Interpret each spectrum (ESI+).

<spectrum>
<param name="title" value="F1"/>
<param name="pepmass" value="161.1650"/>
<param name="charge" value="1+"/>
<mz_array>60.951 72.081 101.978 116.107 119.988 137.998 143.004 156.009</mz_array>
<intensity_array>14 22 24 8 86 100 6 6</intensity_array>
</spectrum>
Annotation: Best ion formula, uncertain: C8H21N2O+. This spectrum alone may not be enough to confirm it. Much of the strong signal is not assigned to this ion. It comes off at 38 s.

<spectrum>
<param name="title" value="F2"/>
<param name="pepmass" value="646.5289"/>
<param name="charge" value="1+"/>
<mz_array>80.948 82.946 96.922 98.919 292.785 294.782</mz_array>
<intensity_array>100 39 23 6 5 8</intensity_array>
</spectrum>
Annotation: Likely inorganic or metal-containing ion. It comes off at 39 s.

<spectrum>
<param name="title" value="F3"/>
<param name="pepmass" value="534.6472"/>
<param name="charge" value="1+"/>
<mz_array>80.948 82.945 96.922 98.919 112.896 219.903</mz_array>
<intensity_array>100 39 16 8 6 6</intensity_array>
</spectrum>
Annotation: Likely inorganic or metal-containing ion. It comes off at 39 s.

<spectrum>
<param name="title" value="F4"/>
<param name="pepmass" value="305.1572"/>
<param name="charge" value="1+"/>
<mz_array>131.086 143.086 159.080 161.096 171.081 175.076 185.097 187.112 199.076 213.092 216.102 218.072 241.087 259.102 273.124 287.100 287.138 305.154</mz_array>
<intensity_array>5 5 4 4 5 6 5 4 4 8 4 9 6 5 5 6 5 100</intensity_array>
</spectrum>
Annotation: Low-mass fragments fit 143.086 C11H11+, 131.086 C10H11+. No formula scored well. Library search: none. It comes off at 133 s.

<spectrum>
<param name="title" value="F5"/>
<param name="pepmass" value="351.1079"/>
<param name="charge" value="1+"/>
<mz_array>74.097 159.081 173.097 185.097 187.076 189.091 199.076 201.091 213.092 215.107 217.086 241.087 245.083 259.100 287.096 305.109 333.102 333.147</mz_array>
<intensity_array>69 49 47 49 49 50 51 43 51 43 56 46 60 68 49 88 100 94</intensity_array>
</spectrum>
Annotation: Ion C17H19O8+, likely [M+H]+ of C17H18O8; structure open. It comes off at 134 s.
Peak formulas, by exact mass: 159.081 C11H11O+; 173.097 C12H13O+; 185.097 C13H13O+; 187.076 C12H11O2+; 189.091 C12H13O2+; 199.076 C13H11O2+; 201.091 C13H13O2+; 213.092 C14H13O2+; 215.107 C14H15O2+; 217.086 C13H13O3+; 241.087 C15H13O3+

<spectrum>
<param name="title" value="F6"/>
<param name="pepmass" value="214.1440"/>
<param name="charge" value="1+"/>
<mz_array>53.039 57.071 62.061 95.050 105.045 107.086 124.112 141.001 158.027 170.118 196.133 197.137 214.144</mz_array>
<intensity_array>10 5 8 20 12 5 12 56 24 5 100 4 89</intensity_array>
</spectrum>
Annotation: Ion formula C11H20NO3+; adduct and structure open. A better scan would help confirm this. It comes off at 137 s.
Peak formulas, by exact mass: 53.039 C4H5+; 57.071 C4H9+; 62.061 C2H8NO+; 95.050 C6H7O+; 107.086 C8H11+; 124.112 C8H14N+ (loss of C3H6O3); 170.118 C9H16NO2+ (loss of C2H4O); 196.133 C11H18NO2+ (loss of H2O); 214.144 C11H20NO3+ (precursor)

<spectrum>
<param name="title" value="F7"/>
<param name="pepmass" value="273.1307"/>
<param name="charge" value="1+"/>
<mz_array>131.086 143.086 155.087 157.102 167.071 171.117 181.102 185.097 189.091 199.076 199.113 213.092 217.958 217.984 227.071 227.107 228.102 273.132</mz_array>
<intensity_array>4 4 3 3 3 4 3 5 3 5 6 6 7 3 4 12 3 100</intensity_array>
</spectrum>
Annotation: Low-mass fragments fit 157.102 C12H13+, 143.086 C11H11+, 131.086 C10H11+. No formula scored well. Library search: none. It comes off at 164 s.

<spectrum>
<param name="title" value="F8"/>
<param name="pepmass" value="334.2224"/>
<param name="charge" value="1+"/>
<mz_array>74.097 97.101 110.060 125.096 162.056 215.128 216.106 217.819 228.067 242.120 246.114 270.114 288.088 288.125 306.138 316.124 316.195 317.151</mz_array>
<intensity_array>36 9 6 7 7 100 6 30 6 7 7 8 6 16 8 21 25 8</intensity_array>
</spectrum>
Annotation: Best ion formula, uncertain: C16H32NO6+. It comes off at 177 s.
Peak formulas, by exact mass: 74.097 C4H12N+; 97.101 C7H13+; 110.060 C6H8NO+; 125.096 C8H13O+; 162.056 C9H8NO2+; 215.128 C11H19O4+

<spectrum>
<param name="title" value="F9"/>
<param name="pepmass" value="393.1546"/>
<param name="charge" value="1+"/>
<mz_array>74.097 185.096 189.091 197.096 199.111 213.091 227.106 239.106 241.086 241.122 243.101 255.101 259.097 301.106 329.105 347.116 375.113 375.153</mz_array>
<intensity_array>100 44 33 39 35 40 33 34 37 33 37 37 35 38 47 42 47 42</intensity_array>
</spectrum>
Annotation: Ion C20H25O8+, likely [M+H]+ of C20H24O8; structure open. A better scan would help confirm this. It comes off at 177 s.
Peak formulas, by exact mass: 185.096 C13H13O+; 189.091 C12H13O2+; 197.096 C14H13O+; 213.091 C14H13O2+; 241.086 C15H13O3+; 259.097 C15H15O4+

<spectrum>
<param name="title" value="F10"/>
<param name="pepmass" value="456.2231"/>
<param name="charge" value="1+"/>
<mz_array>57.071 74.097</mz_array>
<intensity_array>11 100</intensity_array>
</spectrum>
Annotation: Low-mass fragments fit 74.097 C4H12N+. Tentative formulas, best first: C22H34NO9+ (34% of fragment height). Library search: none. It comes off at 188 s.

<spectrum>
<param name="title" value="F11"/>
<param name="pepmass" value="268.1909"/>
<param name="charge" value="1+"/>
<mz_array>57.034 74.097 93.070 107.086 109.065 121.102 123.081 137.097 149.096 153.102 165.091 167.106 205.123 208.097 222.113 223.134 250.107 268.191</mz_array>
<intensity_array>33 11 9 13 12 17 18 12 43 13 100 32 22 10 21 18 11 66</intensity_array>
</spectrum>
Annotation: Ion C15H26NO3+, likely [M+NH4]+ of C15H22O3; structure open. It comes off at 190 s.
Peak formulas, by exact mass: 57.034 C3H5O+; 93.070 C7H9+; 107.086 C8H11+; 109.065 C7H9O+; 121.102 C9H13+; 123.081 C8H11O+; 137.097 C9H13O+; 149.096 C10H13O+; 165.091 C10H13O2+; 167.106 C10H15O2+; 205.123 C13H17O2+ (loss of C2H9NO); 223.134 C13H19O3+ (loss of C2H7N); 268.191 C15H26NO3+ (precursor)

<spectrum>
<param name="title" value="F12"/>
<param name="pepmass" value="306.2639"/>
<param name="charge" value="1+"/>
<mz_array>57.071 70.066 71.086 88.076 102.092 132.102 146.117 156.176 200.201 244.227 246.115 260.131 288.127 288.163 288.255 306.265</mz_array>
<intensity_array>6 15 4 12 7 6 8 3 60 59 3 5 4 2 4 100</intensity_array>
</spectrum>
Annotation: Tentatively 2-[2-[2-(2-hydroxyethoxy)ethyl-octylamino]ethoxy]ethanol, CCCCCCCCN(CCOCCO)CCOCCO (C16H35NO4, [M+H]+). It comes off at 264 s.
Chance of each structure for C16H35NO4 [M+H]+: 57% 2-[2-[2-(2-hydroxyethoxy)ethyl-octylamino]ethoxy]ethanol, CCCCCCCCN(CCOCCO)CCOCCO; 43% something else
Peak formulas, by exact mass: 57.071 C4H9+; 70.066 C4H8N+; 71.086 C5H11+; 88.076 C4H10NO+; 102.092 C5H12NO+; 132.102 C6H14NO2+; 146.117 C7H16NO2+; 156.176 C10H22N+; 200.201 C12H26NO+; 244.227 C14H30NO2+ (loss of C2H6O2); 288.255 C16H34NO3+ (loss of H2O); 306.265 C16H36NO4+ (precursor)

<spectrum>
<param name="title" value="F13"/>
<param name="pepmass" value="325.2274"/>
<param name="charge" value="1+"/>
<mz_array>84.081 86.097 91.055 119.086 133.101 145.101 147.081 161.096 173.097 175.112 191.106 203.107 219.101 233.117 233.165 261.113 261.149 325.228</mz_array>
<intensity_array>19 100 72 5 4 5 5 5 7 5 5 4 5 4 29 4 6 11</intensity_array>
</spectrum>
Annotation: Likely Denatonium, CC[N+](CC)(CC(=O)Nc1c(C)cccc1C)Cc1ccccc1 or a close isomer (C21H29N2O, [M]+). It comes off at 305 s.
Chance of each structure for C21H29N2O [M]+: 44% Denatonium, CC[N+](CC)(CC(=O)Nc1c(C)cccc1C)Cc1ccccc1; 56% something else
Peak formulas, by exact mass: 84.081 C5H10N+; 86.097 C5H12N+; 91.055 C7H7+; 119.086 C9H11+; 133.101 C10H13+; 145.101 C11H13+; 147.081 C10H11O+; 161.096 C11H13O+; 173.097 C12H13O+; 175.112 C12H15O+; 233.165 C14H21N2O+ (loss of C7H8); 325.228 C21H29N2O+ (precursor)

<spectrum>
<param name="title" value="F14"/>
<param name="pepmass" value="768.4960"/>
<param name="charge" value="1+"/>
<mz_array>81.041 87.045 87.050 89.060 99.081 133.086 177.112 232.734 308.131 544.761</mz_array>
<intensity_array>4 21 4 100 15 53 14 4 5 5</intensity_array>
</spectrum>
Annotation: Ion C34H74NO17+, likely [M+NH4]+ of C34H70O17; structure open. Likely class: Organooxygen compounds. It comes off at 311 s.
Chance of each structure for C34H70O17 [M+NH4]+: 7% CCC(CO)(COCCOCCOCCOCCOCCOCCOCCO)COCCOCCOCCOCCOCCOCCOCCO (in silico); 4% CCC(COCCOCCOCCOCCO)(COCCOCCOCCOCCOCCO)COCCOCCOCCOCCOCCO (in silico); 89% something else
Peak formulas, by exact mass: 87.045 C4H7O2+; 89.060 C4H9O2+; 99.081 C6H11O+; 133.086 C6H13O3+; 177.112 C8H17O4+

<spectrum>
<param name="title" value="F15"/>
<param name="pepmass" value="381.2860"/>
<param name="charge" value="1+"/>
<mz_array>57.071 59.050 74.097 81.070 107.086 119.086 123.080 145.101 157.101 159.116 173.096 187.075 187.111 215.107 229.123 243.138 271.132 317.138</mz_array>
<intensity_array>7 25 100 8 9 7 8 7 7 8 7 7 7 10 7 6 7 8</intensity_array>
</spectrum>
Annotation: Low-mass fragments fit 173.096 C12H13O+, 119.086 C9H11+, 107.086 C8H11+, 81.070 C6H9+, 74.097 C4H12N+, 57.071 C4H9+. Tentative formulas, best first: C20H37N4O3+ (49% of fragment height). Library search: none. It comes off at 336 s.

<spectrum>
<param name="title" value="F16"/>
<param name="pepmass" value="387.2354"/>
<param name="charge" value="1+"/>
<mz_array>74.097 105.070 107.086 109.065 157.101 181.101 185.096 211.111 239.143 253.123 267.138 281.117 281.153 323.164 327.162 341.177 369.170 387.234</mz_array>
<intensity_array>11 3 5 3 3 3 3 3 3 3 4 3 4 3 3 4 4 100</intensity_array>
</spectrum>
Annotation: Low-mass fragments fit 109.065 C7H9O+, 107.086 C8H11+, 105.070 C8H9+, 74.097 C4H12N+. No formula scored well. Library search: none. It comes off at 341 s.

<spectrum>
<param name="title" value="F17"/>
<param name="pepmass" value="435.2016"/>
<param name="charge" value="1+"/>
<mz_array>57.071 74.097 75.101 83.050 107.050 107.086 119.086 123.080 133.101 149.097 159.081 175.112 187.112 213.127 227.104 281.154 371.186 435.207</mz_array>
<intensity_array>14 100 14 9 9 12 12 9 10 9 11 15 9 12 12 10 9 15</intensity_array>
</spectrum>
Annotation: Best ion formula, uncertain: C23H31O8+. It comes off at 372 s.

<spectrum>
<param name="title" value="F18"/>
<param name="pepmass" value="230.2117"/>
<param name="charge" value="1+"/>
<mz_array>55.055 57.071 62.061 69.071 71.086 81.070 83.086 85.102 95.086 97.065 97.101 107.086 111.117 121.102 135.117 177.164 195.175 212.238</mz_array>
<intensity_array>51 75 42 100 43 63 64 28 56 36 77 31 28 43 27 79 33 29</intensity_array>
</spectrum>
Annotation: Ion C13H28NO2+, likely [M+H]+ of C13H27NO2; structure open. Likely class: Fatty Acyls. It comes off at 416 s.
Chance of each structure for C13H27NO2 [M+H]+: 7% NC(=O)CCCCCCCCCCCCO (in silico); 5% 13-amino-tridecanoic acid, NCCCCCCCCCCCCC(=O)O; 5% 12-aminotridecanoic acid, CC(N)CCCCCCCCCCC(=O)O; 83% something else
Peak formulas, by exact mass: 55.055 C4H7+; 57.071 C4H9+; 62.061 C2H8NO+; 69.071 C5H9+; 71.086 C5H11+; 81.070 C6H9+; 83.086 C6H11+; 85.102 C6H13+; 95.086 C7H11+; 97.065 C6H9O+; 97.101 C7H13+; 107.086 C8H11+; 111.117 C8H15+; 121.102 C9H13+; 135.117 C10H15+ (loss of C3H13NO2); 177.164 C13H21+ (loss of 2 H2O + NH3); 195.175 C13H23O+ (loss of H2O + NH3)

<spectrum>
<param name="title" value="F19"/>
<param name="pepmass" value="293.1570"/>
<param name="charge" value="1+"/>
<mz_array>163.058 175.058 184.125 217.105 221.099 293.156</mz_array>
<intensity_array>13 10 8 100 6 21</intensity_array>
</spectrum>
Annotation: Tentative formulas, best first: C17H25O2S+ (81% of fragment height). Assuming C17H25O2S+: main product ions: 221.099 C13H17OS+, 217.105 C14H17S+, 175.058 C11H11S+, 163.058 C10H11S+. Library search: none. It comes off at 428 s.

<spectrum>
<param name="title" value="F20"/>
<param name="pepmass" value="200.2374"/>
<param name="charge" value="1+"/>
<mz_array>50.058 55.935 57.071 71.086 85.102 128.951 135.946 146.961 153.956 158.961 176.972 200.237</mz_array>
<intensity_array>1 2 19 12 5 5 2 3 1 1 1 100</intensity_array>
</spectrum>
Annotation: Ion formula C13H30N+; adduct and structure open. Likely class: Organonitrogen compounds. A better scan would help confirm this. It comes off at 449 s.
Peak formulas, by exact mass: 57.071 C4H9+; 71.086 C5H11+; 85.102 C6H13+; 200.237 C13H30N+ (precursor)

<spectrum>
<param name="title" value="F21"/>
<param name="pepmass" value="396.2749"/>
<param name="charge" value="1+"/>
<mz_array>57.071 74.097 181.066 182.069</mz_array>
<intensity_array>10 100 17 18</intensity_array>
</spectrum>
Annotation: Best ion formula, uncertain: C22H38NO5+. It comes off at 458 s.
Peak formulas, by exact mass: 57.071 C4H9+; 74.097 C4H12N+; 181.066 C13H9O+

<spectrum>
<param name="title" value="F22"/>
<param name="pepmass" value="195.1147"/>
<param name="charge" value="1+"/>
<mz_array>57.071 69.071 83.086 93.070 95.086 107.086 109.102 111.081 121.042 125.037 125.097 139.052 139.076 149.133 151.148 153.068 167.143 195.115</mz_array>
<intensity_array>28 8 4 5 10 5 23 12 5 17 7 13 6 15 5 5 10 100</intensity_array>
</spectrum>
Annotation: Ion C8H20O3P+, likely [M+H]+ of C8H19O3P; structure open. Likely class: Organic phosphonic acids and derivatives. A better scan would help confirm this. It comes off at 463 s.
Chance of each structure for C8H19O3P [M+H]+: 25% Octylphosphonic acid, CCCCCCCCP(=O)(O)O; 75% something else
Peak formulas, by exact mass: 57.071 C4H9+; 69.071 C5H9+; 83.086 C6H11+; 93.070 C7H9+; 95.086 C7H11+; 107.086 C8H11+ (loss of H9O3P); 109.102 C8H13+ (loss of H7O3P); 125.037 C3H10O3P+ (loss of C5H10); 139.052 C4H12O3P+ (loss of C4H8); 153.068 C5H14O3P+ (loss of C3H6); 195.115 C8H20O3P+ (precursor)

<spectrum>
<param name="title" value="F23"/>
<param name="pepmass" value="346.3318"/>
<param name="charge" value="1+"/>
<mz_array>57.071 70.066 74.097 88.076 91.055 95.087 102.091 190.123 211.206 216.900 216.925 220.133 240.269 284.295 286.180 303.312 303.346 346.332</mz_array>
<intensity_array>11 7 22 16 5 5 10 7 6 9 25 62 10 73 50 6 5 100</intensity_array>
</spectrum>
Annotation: Ion formula C20H44NO3+; adduct and structure open. It comes off at 495 s.

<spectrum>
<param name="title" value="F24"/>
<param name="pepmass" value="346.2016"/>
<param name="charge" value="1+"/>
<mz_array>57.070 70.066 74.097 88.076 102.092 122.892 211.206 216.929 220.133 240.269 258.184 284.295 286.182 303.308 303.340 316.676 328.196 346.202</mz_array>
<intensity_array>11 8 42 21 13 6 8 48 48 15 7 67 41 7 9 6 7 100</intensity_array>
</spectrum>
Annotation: Ion formula C20H28NO4+; adduct and structure open. It comes off at 497 s.
Peak formulas, by exact mass: 57.070 C4H9+; 70.066 C4H8N+; 74.097 C4H12N+; 88.076 C4H10NO+; 102.092 C5H12NO+; 220.133 C13H18NO2+; 286.182 C18H24NO2+ (loss of C2H4O2); 346.202 C20H28NO4+ (precursor)

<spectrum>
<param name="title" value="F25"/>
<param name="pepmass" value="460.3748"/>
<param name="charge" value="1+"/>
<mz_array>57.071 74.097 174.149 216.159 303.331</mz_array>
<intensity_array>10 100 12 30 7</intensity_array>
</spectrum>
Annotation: Low-mass fragments fit 174.149 C9H20NO2+, 74.097 C4H12N+. No formula scored well. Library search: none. It comes off at 521 s.

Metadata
Source given for the study: environmental samples
Mass spectrometer: Q Exactive HF
Preparation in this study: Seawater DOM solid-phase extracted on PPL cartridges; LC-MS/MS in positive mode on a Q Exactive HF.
Run details: method: LC-MS/MS positive mode, Q Exactive HF; material: seawater dissolved organic matter; setting: ocean cast 12; extract: PPL solid-phase extraction
Title: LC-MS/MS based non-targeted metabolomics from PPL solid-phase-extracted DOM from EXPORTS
